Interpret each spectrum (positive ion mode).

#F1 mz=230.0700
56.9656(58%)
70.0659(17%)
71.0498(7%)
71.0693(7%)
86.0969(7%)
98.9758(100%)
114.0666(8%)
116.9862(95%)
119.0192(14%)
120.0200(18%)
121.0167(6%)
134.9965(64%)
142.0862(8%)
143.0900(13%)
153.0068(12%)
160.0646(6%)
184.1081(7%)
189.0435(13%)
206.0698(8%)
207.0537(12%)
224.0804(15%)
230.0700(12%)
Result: Likely calcium adduct ion: CaC8H16NO4+. CE 27.5.

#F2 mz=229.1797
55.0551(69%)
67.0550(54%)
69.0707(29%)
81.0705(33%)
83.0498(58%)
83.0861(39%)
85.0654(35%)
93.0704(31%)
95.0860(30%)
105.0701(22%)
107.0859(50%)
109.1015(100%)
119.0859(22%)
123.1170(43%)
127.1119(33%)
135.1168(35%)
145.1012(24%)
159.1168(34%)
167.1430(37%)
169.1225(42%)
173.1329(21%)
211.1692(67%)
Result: Ion C13H25O3+, likely [M+H]+ of C13H24O3; structure open. CE 27.5.
Fragment ions: 55.0551 C4H7+ (C9H18O3 lost) | 67.0550 C5H7+ (C8H18O3 lost) | 69.0707 C5H9+ (C8H16O3 lost) | 81.0705 C6H9+ (C7H16O3 lost) | 83.0498 C5H7O+ (C8H18O2 lost) | 83.0861 C6H11+ (C7H14O3 lost) | 85.0654 C5H9O+ (C8H16O2 lost) | 93.0704 C7H9+ (C6H16O3 lost) | 95.0860 C7H11+ (C6H14O3 lost) | 105.0701 C8H9+ (C5H16O3 lost) | 107.0859 C8H11+ (C5H14O3 lost) | 109.1015 C8H13+ (C5H12O3 lost) | 119.0859 C9H11+ (C4H14O3 lost) | 123.1170 C9H15+ (C4H10O3 lost) | 127.1119 C8H15O+ (C5H10O2 lost) | 135.1168 C10H15+ (C3H10O3 lost) | 145.1012 C11H13+ (C2H12O3 lost) | 159.1168 C12H15+ (CH10O3 lost) | 167.1430 C11H19O+ (C2H6O2 lost) | 169.1225 C10H17O2+ (C3H8O lost) | 211.1692 C13H23O2+ (H2O lost)

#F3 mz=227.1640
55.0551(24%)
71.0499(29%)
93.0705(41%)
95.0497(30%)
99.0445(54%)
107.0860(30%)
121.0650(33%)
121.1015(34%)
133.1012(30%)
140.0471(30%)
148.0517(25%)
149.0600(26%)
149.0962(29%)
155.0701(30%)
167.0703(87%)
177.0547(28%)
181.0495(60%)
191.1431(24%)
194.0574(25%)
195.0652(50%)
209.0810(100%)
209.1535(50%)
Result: Ion formula probably C13H23O3+. CE 27.5.
Fragment ions: 55.0551 C4H7+ (C9H16O3 lost) | 71.0499 C4H7O+ (C9H16O2 lost) | 93.0705 C7H9+ (C6H14O3 lost) | 95.0497 C6H7O+ (C7H16O2 lost) | 99.0445 C5H7O2+ (C8H16O lost) | 107.0860 C8H11+ (C5H12O3 lost) | 121.0650 C8H9O+ (C5H14O2 lost) | 121.1015 C9H13+ (C4H10O3 lost) | 133.1012 C10H13+ (C3H10O3 lost) | 149.0962 C10H13O+ (C3H10O2 lost) | 155.0701 C8H11O3+ (C5H12 lost) | 191.1431 C13H19O+ (2 H2O lost) | 209.1535 C13H21O2+ (H2O lost)

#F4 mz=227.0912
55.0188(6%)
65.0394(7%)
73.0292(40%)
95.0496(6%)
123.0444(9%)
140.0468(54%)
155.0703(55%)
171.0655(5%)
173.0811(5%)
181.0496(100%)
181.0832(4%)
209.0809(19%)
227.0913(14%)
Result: [M+H]+ of C11H14O5, probably COc1cc(C(=O)CCO)cc(OC)c1O. Likely class: Organooxygen compounds. CE 27.5.
Fragment ions: 55.0188 C3H3O+ (C8H12O4 lost) | 65.0394 C5H5+ (C6H10O5 lost) | 73.0292 C3H5O2+ (C8H10O3 lost) | 95.0496 C6H7O+ (C5H8O4 lost) | 123.0444 C7H7O2+ (C4H8O3 lost) | 140.0468 C7H8O3+• | 155.0703 C8H11O3+ from *c1cc(OC)c(O)c(OC)c1 | 171.0655 C8H11O4+ (C3H4O lost) | 173.0811 C8H13O4+ (C3H2O lost) | 181.0496 C9H9O4+ (C2H6O lost) | 209.0809 C11H13O4+ (H2O lost) | 227.0913 C11H15O5+ (precursor)
Candidates for C11H14O5 [M+H]+, with the chance of each: 0.73 COc1cc(C(=O)CCO)cc(OC)c1O | 0.27 other

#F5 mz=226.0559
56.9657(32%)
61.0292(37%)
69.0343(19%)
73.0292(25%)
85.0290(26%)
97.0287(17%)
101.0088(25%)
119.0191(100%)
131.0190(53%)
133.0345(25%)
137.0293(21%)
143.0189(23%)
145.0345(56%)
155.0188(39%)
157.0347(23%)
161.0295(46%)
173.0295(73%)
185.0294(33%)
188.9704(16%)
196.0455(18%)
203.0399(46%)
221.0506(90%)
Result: Losses from the precursor: CH2O to 196.0455. Formula: undetermined. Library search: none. CE 27.5.

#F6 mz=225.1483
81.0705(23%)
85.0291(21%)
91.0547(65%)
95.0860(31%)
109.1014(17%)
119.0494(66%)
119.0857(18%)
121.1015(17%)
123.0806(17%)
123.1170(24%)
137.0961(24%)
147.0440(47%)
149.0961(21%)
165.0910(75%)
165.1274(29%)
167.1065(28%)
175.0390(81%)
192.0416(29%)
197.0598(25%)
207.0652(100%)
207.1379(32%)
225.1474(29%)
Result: Ion formula probably C13H21O3+. This spectrum alone may not be enough to confirm it. CE 27.5.
Fragment ions: 81.0705 C6H9+ (C7H12O3 lost) | 85.0291 C4H5O2+ (C9H16O lost) | 91.0547 C7H7+ (C6H14O3 lost) | 95.0860 C7H11+ (C6H10O3 lost) | 109.1014 C8H13+ (C5H8O3 lost) | 119.0494 C8H7O+ (C5H14O2 lost) | 119.0857 C9H11+ (C4H10O3 lost) | 121.1015 C9H13+ (C4H8O3 lost) | 123.0806 C8H11O+ (C5H10O2 lost) | 123.1170 C9H15+ (C4H6O3 lost) | 137.0961 C9H13O+ (C4H8O2 lost) | 149.0961 C10H13O+ (C3H8O2 lost) | 165.0910 C10H13O2+ (C3H8O lost) | 165.1274 C11H17O+ (C2H4O2 lost) | 167.1065 C10H15O2+ (C3H6O lost) | 207.1379 C13H19O2+ (H2O lost) | 225.1474 C13H21O3+ (precursor)

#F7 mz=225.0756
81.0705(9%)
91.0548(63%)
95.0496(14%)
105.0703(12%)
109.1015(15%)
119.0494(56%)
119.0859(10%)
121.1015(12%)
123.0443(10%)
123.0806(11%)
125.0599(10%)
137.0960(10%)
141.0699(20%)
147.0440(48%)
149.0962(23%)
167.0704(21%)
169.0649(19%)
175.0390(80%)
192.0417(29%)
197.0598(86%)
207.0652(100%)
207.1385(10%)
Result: [M+H]+ of C11H12O5; best candidate, uncertain: Sinapic acid, COc1cc(C=CC(=O)O)cc(OC)c1O. Likely class: Cinnamic acids and derivatives. CE 27.5.
Fragment ions: 81.0705 C6H9+ (C5H4O5 lost) | 91.0548 C7H7+ (C4H6O5 lost) | 95.0496 C6H7O+ (C5H6O4 lost) | 105.0703 C8H9+ (C3H4O5 lost) | 109.1015 C8H13+ (C3O5 lost) | 119.0494 C8H7O+ (C3H6O4 lost) | 119.0859 C9H11+ (C2H2O5 lost) | 123.0443 C7H7O2+ (C4H6O3 lost) | 123.0806 C8H11O+ (C3H2O4 lost) | 125.0599 C7H9O2+ (C4H4O3 lost) | 137.0960 C9H13O+ (C2O4 lost) | 147.0440 C9H7O2+ (C2H6O3 lost) | 167.0704 C9H11O3+ (C2H2O2 lost) | 175.0390 C10H7O3+ (CH6O2 lost) | 192.0417 C10H8O4+• | 207.0652 C11H11O4+ (H2O lost)
Candidates for C11H12O5 [M+H]+, with the chance of each: 0.53 Sinapic acid, COc1cc(C=CC(=O)O)cc(OC)c1O | 0.47 other

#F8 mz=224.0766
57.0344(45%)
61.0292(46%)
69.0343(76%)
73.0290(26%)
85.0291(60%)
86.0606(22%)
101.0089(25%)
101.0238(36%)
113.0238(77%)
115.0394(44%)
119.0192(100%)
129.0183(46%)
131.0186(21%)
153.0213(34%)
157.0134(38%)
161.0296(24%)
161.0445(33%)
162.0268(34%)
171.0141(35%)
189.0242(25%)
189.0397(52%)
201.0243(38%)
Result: Ion formula probably C7H14NO7+. This spectrum alone may not be enough to confirm it. CE 27.5.
Fragment ions: 57.0344 C3H5O+ (C4H9NO6 lost) | 61.0292 C2H5O2+ (C5H9NO5 lost) | 69.0343 C4H5O+ (C3H9NO6 lost) | 73.0290 C3H5O2+ (C4H9NO5 lost) | 85.0291 C4H5O2+ (C3H9NO5 lost) | 101.0238 C4H5O3+ (C3H9NO4 lost) | 113.0238 C5H5O3+ (C2H9NO4 lost) | 115.0394 C5H7O3+ (C2H7NO4 lost) | 129.0183 C5H5O4+ (C2H9NO3 lost) | 157.0134 C6H5O5+ (CH9NO2 lost) | 161.0445 C6H9O5+ (CH5NO2 lost) | 189.0397 C7H9O6+ (H2O + NH3 lost)

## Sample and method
Source given for the study: Carya illinoinensis
Acquired on: Q Exactive
Project: Reference metabolome of Carya illinoinensis, several tissues, redundant spectra removed
